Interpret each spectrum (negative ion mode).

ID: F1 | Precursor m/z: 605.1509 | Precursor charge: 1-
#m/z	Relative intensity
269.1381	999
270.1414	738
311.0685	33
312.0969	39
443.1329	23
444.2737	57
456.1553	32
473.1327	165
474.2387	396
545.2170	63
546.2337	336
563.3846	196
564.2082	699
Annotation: Ion formula probably C28H29O15-. This scan alone may not settle the call. Retention time: 3062 s. Energy setting: 35.

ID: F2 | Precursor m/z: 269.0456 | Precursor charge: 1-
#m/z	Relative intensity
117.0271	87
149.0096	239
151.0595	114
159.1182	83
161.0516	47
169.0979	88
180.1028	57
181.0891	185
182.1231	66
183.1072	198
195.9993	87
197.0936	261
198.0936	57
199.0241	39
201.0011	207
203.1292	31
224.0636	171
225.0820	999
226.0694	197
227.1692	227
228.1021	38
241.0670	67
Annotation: Ion formula probably C15H9O5-. This scan alone may not settle the call. Retention time: 3036 s. Energy setting: 35.

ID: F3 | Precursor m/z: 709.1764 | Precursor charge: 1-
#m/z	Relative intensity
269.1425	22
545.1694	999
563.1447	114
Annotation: Formula candidates: C27H37N2O18S-, score 0.17. Retention time: 3058 s. Energy setting: 35.

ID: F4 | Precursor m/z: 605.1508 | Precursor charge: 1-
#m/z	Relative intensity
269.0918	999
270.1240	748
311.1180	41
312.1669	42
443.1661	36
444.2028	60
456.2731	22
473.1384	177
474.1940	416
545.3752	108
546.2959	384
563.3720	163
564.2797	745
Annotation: Ion formula probably C28H29O15-. This scan alone may not settle the call. Some main peaks are unassigned, so the spectrum may be mixed. Retention time: 3063 s. Energy setting: 35.

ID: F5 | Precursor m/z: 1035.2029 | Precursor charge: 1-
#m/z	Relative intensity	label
389.2010	39
473.0997	999	C12H25O19-
592.4333	27
759.4717	22
904.5031	34
949.3154	71
1017.1187	48
Annotation: Ion formula probably C48H43O26-. Retention time: 3032 s. Energy setting: 35.

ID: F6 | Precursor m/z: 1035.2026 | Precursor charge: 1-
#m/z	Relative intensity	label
413.2967	23
473.1239	999	C27H21O8-
474.1681	855	C28H26O7-•
947.4537	23
991.1763	33
991.8391	104
Annotation: Ion formula probably C48H43O26-. This scan alone may not settle the call. Retention time: 3035 s. Energy setting: 35.

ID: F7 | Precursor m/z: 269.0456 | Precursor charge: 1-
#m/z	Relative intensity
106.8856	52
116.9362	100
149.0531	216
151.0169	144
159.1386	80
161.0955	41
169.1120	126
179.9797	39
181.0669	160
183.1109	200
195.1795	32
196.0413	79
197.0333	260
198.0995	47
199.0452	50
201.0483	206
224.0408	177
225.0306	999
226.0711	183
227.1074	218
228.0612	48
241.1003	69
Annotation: Ion formula probably C15H9O5-. Retention time: 3037 s. Energy setting: 35.

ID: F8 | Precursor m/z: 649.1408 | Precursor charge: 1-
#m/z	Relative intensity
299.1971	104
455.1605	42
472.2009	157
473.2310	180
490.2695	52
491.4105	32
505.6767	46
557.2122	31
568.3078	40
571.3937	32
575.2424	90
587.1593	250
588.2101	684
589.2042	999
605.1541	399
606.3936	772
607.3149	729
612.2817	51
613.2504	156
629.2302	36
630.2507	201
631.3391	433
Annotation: Ion formula probably C29H29O17-. Some main peaks are unassigned, so the spectrum may be mixed. Retention time: 3059 s. Energy setting: 35.

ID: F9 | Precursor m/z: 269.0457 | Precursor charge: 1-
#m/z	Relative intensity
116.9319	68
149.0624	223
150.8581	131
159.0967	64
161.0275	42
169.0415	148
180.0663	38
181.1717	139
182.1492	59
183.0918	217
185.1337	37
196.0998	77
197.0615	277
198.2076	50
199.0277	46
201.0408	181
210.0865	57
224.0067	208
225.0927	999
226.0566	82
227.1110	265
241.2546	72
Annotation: Ion formula probably C15H9O5-. Retention time: 3065 s. Energy setting: 35.

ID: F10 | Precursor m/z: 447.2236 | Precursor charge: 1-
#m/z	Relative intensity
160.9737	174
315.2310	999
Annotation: Ion formula probably C21H35O10-. This scan alone may not settle the call. Some main peaks are unassigned, so the spectrum may be mixed. Retention time: 3051 s. Energy setting: 35.

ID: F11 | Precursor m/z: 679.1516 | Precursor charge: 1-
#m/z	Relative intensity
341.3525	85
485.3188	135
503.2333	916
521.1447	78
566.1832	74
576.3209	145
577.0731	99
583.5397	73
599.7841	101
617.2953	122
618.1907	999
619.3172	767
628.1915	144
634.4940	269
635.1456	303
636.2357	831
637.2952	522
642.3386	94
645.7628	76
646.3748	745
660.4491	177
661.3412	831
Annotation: Ion formula probably C30H31O18-. Some main peaks are unassigned, so the spectrum may be mixed. Retention time: 3054 s. Energy setting: 35.

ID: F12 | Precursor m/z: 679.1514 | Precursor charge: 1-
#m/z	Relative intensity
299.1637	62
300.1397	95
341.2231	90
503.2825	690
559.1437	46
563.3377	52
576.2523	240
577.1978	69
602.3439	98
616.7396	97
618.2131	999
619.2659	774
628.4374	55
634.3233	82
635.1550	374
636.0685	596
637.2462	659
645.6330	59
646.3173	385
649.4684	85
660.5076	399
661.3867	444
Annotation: Ion formula probably C30H31O18-. Some main peaks are unassigned, so the spectrum may be mixed. Retention time: 3056 s. Energy setting: 35.

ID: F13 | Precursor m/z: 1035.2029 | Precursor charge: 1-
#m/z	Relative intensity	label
473.1816	999	C25H29O9-
474.1343	848	C27H22O8-•
475.3160	128
491.3904	23
516.3557	26
517.7509	28
947.2354	65
948.3491	30
991.5372	88
992.4165	73
1000.5548	28
1018.1901	33
Annotation: Ion formula probably C48H43O26-. Retention time: 3034 s. Energy setting: 35.

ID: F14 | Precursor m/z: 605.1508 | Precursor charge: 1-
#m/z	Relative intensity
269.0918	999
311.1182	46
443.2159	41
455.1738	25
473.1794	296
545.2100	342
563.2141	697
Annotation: Ion formula probably C28H29O15-. This scan alone may not settle the call. Some main peaks are unassigned, so the spectrum may be mixed. Retention time: 3059 s. Energy setting: 35.

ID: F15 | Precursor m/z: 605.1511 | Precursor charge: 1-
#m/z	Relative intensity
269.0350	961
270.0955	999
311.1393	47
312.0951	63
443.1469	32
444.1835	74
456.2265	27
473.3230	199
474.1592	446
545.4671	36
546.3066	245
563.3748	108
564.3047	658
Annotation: Ion formula probably C28H29O15-. This scan alone may not settle the call. Some main peaks are unassigned, so the spectrum may be mixed. Retention time: 3053 s. Energy setting: 35.

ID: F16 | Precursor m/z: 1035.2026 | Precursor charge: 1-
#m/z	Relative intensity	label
472.5099	63
473.1324	999
474.1596	973
475.2264	403	C33H31O3-
947.7880	57
948.6232	22
991.6654	39
992.7705	80
Annotation: Ion formula probably C48H43O26-. This scan alone may not settle the call. Retention time: 3035 s. Energy setting: 35.

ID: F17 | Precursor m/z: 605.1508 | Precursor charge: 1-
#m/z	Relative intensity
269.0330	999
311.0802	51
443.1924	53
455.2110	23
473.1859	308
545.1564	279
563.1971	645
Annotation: Ion formula probably C28H29O15-. This scan alone may not settle the call. Retention time: 3063 s. Energy setting: 35.

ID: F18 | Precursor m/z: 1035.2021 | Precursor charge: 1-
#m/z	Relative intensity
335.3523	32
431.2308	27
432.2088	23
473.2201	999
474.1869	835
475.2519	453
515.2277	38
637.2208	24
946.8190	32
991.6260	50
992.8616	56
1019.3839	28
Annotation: Ion formula probably C48H43O26-. This scan alone may not settle the call. Retention time: 3037 s. Energy setting: 35.

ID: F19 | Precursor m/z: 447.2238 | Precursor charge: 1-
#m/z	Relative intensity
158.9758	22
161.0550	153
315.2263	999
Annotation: Ion formula probably C21H35O10-. This scan alone may not settle the call. Some main peaks are unassigned, so the spectrum may be mixed. Retention time: 3053 s. Energy setting: 35.

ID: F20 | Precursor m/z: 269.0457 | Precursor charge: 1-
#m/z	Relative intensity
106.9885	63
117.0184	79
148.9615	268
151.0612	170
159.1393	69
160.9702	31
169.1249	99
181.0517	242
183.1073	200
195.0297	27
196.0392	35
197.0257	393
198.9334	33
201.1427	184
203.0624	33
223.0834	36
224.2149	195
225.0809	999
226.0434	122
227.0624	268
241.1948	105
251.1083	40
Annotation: Ion formula probably C15H9O5-. This scan alone may not settle the call. Retention time: 3062 s. Energy setting: 35.

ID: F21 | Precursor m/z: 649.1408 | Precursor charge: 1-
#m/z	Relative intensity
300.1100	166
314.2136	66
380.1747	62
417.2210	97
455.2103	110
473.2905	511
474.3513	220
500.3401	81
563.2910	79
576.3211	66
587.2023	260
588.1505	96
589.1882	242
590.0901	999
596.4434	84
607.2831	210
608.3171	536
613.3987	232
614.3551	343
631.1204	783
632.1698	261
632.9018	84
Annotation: Ion formula probably C29H29O17-. Some main peaks are unassigned, so the spectrum may be mixed. Retention time: 3060 s. Energy setting: 35.

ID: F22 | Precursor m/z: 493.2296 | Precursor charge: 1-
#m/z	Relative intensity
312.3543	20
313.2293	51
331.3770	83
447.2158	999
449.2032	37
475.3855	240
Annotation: Ion formula probably C22H37O12-. This ion alone may not settle the call. Some main peaks are unassigned, so the spectrum may be mixed. Retention time: 3048 s. Energy setting: 35.

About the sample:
Listed for the study as a whole: Petroselinum crispum, blank sample
Instrument: LTQ-FT (Thermo Fisher Scientific)
Sample metadata: organism: Petroselinum crispum; cultivar: Paramount; treatment: greenhouse grown, 34S labeled; tissue: shoot
Project: LC-MS analysis of parsley
